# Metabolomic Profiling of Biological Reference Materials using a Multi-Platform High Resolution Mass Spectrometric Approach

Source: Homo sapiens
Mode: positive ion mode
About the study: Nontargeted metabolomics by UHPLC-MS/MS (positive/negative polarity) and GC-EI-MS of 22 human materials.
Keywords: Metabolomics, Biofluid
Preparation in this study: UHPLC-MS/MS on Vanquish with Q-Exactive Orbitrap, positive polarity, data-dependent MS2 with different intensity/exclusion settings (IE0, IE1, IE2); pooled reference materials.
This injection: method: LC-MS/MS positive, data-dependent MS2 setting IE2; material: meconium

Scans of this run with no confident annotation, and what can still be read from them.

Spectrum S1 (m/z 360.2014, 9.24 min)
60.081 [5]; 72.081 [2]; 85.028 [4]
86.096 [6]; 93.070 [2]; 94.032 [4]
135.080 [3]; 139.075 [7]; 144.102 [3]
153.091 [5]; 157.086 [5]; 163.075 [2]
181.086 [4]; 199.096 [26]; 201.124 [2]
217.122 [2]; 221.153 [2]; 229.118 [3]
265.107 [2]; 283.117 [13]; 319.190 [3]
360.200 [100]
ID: A weak lead: CAR 10:2;O3, C17H29NO7, [M+H]+. (p = 0.52).
Assigned peaks: 60.081: C3H10N+ | 72.081: C4H10N+ | 85.028: C4H5O2+ | 86.096: C5H12N+ | 93.070: C7H9+ | 135.080: C9H11O+ | 139.075: C8H11O2+ | 144.102: C7H14NO2+ | 153.091: C9H13O2+ | 157.086: C8H13O3+ | 163.075: C10H11O2+ loss of C7H19NO5 | 181.086: C10H13O3+ loss of C7H17NO4 | 199.096: C10H15O4+ loss of C7H15NO3 | 217.122: C14H17O2+ loss of C3H13NO5 | 221.153: C14H21O2+ loss of C3H9NO5 | 265.107: C14H17O5+ loss of C3H13NO2 | 283.117: C14H19O6+ loss of C3H11NO | 360.200: C17H30NO7+ precursor

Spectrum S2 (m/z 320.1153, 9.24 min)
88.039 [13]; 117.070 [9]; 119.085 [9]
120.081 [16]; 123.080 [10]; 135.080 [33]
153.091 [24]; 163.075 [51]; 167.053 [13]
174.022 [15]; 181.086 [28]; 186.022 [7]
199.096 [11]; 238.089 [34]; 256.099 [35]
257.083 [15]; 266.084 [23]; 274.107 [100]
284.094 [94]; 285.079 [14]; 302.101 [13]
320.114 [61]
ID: Likely metal adduct ion. (p = 0.55)

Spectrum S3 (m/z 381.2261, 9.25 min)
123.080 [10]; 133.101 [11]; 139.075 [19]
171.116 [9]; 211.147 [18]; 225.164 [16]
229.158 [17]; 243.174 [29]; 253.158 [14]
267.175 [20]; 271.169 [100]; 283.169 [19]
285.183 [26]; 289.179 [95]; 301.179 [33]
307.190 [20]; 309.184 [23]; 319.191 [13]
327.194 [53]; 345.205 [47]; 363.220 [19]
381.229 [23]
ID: Ion formula probably C21H33O6+. (p = 0.66).
Assigned peaks: 123.080: C8H11O+ | 133.101: C10H13+ | 139.075: C8H11O2+ | 171.116: C13H15+ | 229.158: C16H21O+ loss of C5H12O5 | 243.174: C17H23O+ loss of C4H10O5 | 253.158: C18H21O+ loss of C3H12O5 | 267.175: C19H23O+ loss of C2H10O5 | 271.169: C18H23O2+ loss of C3H10O4 | 283.169: C19H23O2+ loss of C2H10O4 | 285.183: C19H25O2+ loss of C2H8O4 | 289.179: C18H25O3+ loss of C3H8O3 | 301.179: C19H25O3+ loss of C2H8O3 | 307.190: C18H27O4+ loss of C3H6O2 | 309.184: C21H25O2+ loss of H8O4 | 319.191: C19H27O4+ loss of C2H6O2 | 327.194: C21H27O3+ loss of 3 H2O | 345.205: C21H29O4+ loss of 2 H2O | 381.229: C21H33O6+ precursor

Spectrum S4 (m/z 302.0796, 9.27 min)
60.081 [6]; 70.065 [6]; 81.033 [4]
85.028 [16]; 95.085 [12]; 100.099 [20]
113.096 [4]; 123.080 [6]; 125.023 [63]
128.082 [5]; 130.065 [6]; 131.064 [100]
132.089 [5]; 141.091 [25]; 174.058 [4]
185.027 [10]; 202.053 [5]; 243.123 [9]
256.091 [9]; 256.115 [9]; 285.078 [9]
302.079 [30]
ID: [M+H]+ of C11H15N3O5S, probably CNC(=C[N+](=O)[O-])NCCSCc1ccc(C(=O)O)o1. Class: Furans. (p = 0.72).
Assigned peaks: 60.081: C3H10N+ | 70.065: C4H8N+ | 81.033: C5H5O+ | 85.028: C4H5O2+ | 95.085: C7H11+ | 113.096: C7H13O+ loss of C4H3N3O4S | 123.080: C8H11O+ loss of C3H5N3O4S | 125.023: C6H5O3+ (piece *Cc1ccc(C(=O)O)o1) | 128.082: C5H10N3O+ loss of C6H6O4S | 130.065: C9H8N+ loss of C2H8N2O5S | 131.064: C5H11N2S+ loss of C6H5NO5 | 141.091: C8H13O2+ loss of C3H3N3O3S | 174.058: C7H12NO2S+ loss of C4H4N2O3 | 185.027: C8H9O3S+ (piece *CCSCc1ccc(C(=O)O)o1) | 202.053: C8H12NO3S+ (piece *NCCSCc1ccc(C(=O)O)o1) | 302.079: C11H16N3O5S+ precursor
Structure candidates for C11H15N3O5S [M+H]+, most likely first: CNC(=C[N+](=O)[O-])NCCSCc1ccc(C(=O)O)o1 (0.72) | something else (0.28)

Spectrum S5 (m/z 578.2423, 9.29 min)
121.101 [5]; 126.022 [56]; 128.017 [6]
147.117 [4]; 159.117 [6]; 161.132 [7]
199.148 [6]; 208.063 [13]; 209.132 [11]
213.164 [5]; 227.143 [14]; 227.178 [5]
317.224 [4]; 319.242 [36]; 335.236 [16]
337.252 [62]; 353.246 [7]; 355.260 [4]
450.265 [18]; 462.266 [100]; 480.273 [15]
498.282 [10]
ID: Composition C26H44NO9S2+; not identified further. Class: Steroids and steroid derivatives. (p = 1.00).
Assigned peaks: 121.101: C9H13+ | 126.022: C2H8NO3S+ | 147.117: C11H15+ | 159.117: C12H15+ | 161.132: C12H17+ | 199.148: C15H19+ | 208.063: C7H14NO4S+ | 209.132: C16H17+ | 213.164: C16H21+ | 227.143: C16H19O+ | 319.242: C24H31+ | 335.236: C24H31O+ | 337.252: C24H33O+ | 353.246: C24H33O2+

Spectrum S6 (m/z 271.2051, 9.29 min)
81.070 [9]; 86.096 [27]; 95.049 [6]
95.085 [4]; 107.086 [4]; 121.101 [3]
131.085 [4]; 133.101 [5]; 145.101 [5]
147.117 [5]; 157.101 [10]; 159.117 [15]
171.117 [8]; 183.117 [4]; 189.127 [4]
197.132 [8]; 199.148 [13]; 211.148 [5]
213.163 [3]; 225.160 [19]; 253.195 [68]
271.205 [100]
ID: Precursor loses H2O to 253.195. Low-mass fragments fit 171.117 C13H15+, 159.117 C12H15+, 157.101 C12H13+, 147.117 C11H15+, 145.101 C11H13+, 133.101 C10H13+, 131.085 C10H11+, 107.086 C8H11+, 95.085 C7H11+, 95.049 C6H7O+, 81.070 C6H9+. No confident formula. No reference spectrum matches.

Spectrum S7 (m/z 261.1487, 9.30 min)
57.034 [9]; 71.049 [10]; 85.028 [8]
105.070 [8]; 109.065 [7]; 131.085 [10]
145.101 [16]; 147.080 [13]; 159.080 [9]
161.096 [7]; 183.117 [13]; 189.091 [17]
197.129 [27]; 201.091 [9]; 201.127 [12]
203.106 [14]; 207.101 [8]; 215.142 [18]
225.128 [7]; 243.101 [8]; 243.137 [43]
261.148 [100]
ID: Precursor loses 2 H2O to 225.128, C2H4O2 to 201.127. Low-mass fragments fit 145.101 C11H13+, 131.085 C10H11+, 109.065 C7H9O+, 105.070 C8H9+, 85.028 C4H5O2+, 71.049 C4H7O+, 57.034 C3H5O+. No confident formula. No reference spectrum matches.

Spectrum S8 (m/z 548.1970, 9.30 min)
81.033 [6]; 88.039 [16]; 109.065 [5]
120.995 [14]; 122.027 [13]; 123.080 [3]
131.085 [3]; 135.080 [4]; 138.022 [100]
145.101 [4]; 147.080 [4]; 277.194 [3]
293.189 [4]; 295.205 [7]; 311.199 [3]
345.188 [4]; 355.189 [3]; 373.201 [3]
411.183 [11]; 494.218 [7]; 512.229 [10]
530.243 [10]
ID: Low-mass fragments fit 88.039 C3H6NO2+, 81.033 C5H5O+. No confident formula. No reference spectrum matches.
